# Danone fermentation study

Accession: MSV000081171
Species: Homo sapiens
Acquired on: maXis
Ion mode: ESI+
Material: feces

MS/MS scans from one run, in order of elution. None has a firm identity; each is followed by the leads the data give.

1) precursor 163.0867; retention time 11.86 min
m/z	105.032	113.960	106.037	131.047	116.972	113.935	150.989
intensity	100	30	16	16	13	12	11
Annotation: Best ion formula, uncertain: C9H11N2O+.
Fragment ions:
  105.032 C7H5O+

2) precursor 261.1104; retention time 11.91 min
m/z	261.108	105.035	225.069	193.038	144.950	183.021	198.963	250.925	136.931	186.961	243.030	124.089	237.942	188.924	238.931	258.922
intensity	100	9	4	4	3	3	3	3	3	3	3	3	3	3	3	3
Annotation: Best ion formula, uncertain: C13H18NaO4+. Another ion of the same compound would help confirm this.

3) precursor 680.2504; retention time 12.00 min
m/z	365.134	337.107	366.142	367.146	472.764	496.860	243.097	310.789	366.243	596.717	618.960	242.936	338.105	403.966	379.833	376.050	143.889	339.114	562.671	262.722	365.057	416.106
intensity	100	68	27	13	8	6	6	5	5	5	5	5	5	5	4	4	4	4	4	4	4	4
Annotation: Best ion formula, uncertain: C35H35N8O5S+. The selected precursor is its M+1 isotope peak.

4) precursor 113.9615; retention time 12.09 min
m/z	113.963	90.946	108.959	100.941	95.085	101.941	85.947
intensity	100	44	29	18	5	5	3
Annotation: Likely inorganic or metal-containing ion. A better scan would help confirm this.

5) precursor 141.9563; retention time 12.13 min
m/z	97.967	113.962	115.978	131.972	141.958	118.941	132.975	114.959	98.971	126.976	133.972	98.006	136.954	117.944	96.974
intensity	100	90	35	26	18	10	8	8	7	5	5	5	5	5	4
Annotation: Likely inorganic or metal-containing ion.

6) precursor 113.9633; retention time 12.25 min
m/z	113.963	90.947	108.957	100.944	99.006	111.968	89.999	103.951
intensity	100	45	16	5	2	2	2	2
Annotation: Likely inorganic or metal-containing ion.

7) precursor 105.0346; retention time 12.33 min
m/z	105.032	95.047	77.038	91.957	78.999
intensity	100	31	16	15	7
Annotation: Composition C7H5O+; not identified further.

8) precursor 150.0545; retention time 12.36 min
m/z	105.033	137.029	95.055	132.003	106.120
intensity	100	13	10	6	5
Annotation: Composition C8H8NO2+; not identified further. A better scan would help confirm this.
Fragment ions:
  105.033 C7H5O+

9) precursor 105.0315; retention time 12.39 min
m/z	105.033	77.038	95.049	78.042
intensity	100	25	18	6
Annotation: Best ion formula, uncertain: C7H5O+.
Fragment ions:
  105.033 C7H5O+ precursor
  77.038 C6H5+

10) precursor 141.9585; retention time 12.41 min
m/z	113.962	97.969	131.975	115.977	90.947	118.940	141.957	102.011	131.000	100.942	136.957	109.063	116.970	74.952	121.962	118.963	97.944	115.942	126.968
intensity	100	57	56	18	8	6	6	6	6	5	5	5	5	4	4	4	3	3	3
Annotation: Likely inorganic or metal-containing ion.

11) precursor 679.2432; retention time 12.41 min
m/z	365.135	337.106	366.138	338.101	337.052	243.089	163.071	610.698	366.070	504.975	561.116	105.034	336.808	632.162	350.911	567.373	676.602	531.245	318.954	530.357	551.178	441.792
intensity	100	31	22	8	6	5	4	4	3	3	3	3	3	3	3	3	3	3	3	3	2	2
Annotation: C35H35N8O5S+; most likely C35H34N8O5S as [M+H]+. No structure assigned. A better scan would help confirm this.
Candidates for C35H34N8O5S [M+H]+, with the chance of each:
  21% [C-]#[N+]C(=Cc1cc2c(s1)-c1ccc(N(C)CCOC(=O)NCc3ccc(COc4nc(N)nc5nc[nH]c45)cc3)cc1C2(C)C)C(=O)OC
  9% COC(=O)C(C#N)=Cc1cc2c(s1)-c1ccc(N(C)CCOC(=O)NCc3ccc(COc4nc(N)nc5nc[nH]c45)cc3)cc1C2(C)C
  70% none of these
Fragment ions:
  338.101 C19H16NO5+
  337.052 C19H13O4S+

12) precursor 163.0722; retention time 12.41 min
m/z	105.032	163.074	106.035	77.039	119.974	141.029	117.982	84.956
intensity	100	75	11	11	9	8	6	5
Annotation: Unassigned.

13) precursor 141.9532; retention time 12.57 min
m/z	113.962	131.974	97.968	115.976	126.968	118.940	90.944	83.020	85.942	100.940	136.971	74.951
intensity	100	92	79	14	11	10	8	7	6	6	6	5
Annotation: Likely inorganic or metal-containing ion.

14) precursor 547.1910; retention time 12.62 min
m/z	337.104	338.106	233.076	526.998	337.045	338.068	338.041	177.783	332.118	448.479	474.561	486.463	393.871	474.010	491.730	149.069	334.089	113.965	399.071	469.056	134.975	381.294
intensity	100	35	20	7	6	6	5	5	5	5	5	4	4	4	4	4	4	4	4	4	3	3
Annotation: Best ion formula, uncertain: C30H31N2O6S+. A better scan would help confirm this.
Fragment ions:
  338.068 C15H16NO6S+
  337.104 C24H17S+
  337.045 C17H9N2O6+
  233.076 C8H13N2O6+

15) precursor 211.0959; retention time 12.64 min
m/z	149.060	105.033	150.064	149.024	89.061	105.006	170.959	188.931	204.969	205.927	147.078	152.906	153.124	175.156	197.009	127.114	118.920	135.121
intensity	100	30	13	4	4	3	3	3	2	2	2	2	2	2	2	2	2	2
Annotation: [M+H]+ of C11H14O4, probably 2-(2-Hydroxyethoxy)ethyl benzoate, O=C(OCCOCCO)c1ccccc1. Class: Benzene and substituted derivatives. A better scan would help confirm this.
Candidates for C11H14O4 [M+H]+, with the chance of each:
  76% 2-(2-Hydroxyethoxy)ethyl benzoate, O=C(OCCOCCO)c1ccccc1
  24% none of these
Fragment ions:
  149.060 C9H9O2+ (*CCOC(=O)c1ccccc1)
  149.024 C8H5O3+
  105.033 C7H5O+ benzoyl

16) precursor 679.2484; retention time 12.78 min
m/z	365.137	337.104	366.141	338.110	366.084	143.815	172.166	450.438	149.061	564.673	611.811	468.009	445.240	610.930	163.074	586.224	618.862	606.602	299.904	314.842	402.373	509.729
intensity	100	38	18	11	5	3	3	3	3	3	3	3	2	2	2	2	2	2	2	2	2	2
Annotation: Formula candidates: C27H43N4O14S+ 0.12.
